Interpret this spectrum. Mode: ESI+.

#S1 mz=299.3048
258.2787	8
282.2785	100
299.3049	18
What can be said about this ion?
Ion C18H39N2O+, likely [M+H]+ of C18H38N2O; structure open. tR 5.1 min.
Structure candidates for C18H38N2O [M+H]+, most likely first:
- N-(2-aminoethyl)hexadecanamide, CCCCCCCCCCCCCCCC(=O)NCCN, p=0.27
- none of these, p=0.73
Assigned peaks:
- 258.2787: C16H36NO+ (C2H3N lost)
- 282.2785: C18H36NO+ (NH3 lost)
- 299.3049: precursor

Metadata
MS platform: Q-Exactive
Sample metadata: run type: blank
Data set: Methylobacter Natural Product Discovery
Keywords: Natural Products, Mass spectrometry, MS/MS, Discovery
